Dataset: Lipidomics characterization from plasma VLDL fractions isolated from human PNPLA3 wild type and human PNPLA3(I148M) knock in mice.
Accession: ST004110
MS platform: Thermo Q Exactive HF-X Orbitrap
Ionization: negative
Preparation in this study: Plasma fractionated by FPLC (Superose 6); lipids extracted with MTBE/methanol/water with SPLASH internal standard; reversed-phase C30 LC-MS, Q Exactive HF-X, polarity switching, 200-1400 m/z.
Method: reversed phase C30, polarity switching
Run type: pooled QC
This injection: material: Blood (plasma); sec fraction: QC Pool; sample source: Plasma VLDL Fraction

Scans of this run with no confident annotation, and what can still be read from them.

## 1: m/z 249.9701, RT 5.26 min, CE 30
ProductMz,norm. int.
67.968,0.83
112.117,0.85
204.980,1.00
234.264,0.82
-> Reads as inorganic or metal-containing ion. A better scan would help confirm this. Confidence 0.78. The spectrum may be mixed.

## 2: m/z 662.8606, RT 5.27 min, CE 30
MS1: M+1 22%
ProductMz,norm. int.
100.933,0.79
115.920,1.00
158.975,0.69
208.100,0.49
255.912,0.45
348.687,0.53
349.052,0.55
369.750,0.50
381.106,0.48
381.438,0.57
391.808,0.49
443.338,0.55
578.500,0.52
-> Reads as inorganic or metal-containing ion. Confidence 0.65.

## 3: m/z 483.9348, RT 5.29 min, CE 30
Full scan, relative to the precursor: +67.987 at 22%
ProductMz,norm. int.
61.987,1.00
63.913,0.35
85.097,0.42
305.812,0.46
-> Reads as inorganic or metal-containing ion. Confidence 0.65.

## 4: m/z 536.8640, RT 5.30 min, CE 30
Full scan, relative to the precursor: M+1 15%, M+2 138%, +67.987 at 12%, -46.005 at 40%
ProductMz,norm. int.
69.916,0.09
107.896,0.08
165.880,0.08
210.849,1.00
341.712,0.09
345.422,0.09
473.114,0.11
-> Reads as inorganic or metal-containing ion. Confidence 0.65.

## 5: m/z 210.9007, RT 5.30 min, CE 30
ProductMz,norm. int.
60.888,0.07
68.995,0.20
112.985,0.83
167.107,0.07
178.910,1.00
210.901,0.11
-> Reads as inorganic or metal-containing ion. Confidence 0.80. The spectrum may be mixed.

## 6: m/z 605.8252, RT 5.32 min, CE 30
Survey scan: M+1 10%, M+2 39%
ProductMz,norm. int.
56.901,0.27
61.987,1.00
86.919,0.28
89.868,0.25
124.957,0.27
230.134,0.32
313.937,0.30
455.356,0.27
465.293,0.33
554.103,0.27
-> Reads as inorganic or metal-containing ion. Confidence 0.65.

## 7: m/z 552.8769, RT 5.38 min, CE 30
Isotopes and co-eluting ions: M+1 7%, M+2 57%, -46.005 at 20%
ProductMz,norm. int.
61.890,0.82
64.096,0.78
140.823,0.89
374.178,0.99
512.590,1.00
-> Reads as inorganic or metal-containing ion. Confidence 0.65.

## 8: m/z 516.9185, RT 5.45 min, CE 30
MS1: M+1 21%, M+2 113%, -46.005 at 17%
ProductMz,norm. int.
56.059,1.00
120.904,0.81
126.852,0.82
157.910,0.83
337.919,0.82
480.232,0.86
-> Reads as inorganic or metal-containing ion. Confidence 0.65.

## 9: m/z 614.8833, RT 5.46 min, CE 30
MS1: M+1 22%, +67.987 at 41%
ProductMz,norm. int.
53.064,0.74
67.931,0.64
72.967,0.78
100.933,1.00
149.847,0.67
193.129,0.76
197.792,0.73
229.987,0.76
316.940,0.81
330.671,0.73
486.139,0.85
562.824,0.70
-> Reads as inorganic or metal-containing ion. Confidence 0.65.

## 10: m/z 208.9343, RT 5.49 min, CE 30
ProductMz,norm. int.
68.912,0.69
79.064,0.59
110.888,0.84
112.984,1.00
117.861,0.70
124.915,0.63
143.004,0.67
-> Reads as inorganic or metal-containing ion. Confidence 0.65.

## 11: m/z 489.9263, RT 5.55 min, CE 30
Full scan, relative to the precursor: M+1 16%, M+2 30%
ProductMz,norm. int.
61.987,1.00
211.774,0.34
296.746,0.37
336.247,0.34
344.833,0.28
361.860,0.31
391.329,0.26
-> Reads as inorganic or metal-containing ion. Confidence 0.65.

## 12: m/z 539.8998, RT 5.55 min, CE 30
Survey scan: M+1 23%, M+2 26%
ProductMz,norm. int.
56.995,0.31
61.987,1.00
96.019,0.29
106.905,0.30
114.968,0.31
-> Reads as inorganic or metal-containing ion. Confidence 0.65.

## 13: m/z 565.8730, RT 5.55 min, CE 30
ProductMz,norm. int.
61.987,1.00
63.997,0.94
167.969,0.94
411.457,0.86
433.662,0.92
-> Reads as inorganic or metal-containing ion. Confidence 0.65.

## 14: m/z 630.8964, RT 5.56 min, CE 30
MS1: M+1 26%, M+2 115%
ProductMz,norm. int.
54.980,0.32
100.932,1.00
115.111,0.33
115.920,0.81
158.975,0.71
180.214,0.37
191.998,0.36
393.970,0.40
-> Reads as inorganic or metal-containing ion. Confidence 0.65.

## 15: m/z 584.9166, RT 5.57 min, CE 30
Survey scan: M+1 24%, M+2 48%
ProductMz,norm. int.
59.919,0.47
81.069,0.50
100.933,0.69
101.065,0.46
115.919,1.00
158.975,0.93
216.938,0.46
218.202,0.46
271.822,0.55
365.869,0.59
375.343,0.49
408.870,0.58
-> Reads as inorganic or metal-containing ion. Confidence 0.65.

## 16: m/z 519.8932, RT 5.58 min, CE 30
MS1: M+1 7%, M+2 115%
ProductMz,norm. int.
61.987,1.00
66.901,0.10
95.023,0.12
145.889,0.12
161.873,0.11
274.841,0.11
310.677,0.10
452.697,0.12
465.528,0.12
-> Reads as inorganic or metal-containing ion. Confidence 0.65.

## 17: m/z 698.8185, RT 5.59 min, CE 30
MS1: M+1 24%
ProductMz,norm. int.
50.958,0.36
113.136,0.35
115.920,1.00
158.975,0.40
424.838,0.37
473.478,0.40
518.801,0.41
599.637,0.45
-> Reads as inorganic or metal-containing ion. Confidence 0.65.

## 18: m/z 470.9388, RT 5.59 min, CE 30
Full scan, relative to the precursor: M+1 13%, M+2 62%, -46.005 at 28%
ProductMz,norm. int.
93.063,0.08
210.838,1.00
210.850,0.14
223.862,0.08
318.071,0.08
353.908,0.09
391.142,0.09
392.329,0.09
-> Reads as inorganic or metal-containing ion. Confidence 0.65.

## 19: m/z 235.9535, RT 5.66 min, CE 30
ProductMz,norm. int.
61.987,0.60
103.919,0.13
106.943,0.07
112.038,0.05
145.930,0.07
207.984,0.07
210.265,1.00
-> Reads as inorganic or metal-containing ion. Confidence 0.65. The spectrum may be mixed.

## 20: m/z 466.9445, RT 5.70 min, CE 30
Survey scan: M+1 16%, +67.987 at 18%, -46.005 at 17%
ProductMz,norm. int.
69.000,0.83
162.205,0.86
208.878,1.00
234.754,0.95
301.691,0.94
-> Reads as inorganic or metal-containing ion. Confidence 0.65.

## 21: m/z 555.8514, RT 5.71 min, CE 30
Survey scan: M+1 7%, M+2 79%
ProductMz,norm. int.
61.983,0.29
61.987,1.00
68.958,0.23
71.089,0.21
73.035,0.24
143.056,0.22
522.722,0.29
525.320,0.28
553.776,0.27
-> Reads as inorganic or metal-containing ion. Confidence 0.65.

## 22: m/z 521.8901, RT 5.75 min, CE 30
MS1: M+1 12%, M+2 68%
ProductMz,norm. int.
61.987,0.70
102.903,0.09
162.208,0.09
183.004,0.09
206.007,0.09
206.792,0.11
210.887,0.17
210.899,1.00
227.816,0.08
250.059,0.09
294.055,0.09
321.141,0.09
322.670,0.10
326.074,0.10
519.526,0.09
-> Reads as inorganic or metal-containing ion. Confidence 0.65.

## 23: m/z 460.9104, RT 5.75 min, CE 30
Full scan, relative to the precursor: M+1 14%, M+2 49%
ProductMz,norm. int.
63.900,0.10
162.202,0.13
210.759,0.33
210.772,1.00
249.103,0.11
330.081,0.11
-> Reads as inorganic or metal-containing ion. Confidence 0.65.

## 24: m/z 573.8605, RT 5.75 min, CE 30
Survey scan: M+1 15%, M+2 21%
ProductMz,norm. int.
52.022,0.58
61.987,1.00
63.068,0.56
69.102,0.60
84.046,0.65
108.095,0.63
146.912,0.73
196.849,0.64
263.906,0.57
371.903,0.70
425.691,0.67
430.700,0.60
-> Reads as inorganic or metal-containing ion. Confidence 0.65.

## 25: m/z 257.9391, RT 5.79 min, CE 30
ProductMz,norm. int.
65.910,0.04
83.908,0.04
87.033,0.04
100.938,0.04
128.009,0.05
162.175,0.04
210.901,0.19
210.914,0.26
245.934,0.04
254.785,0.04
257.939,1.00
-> Reads as inorganic or metal-containing ion. Confidence 0.65.
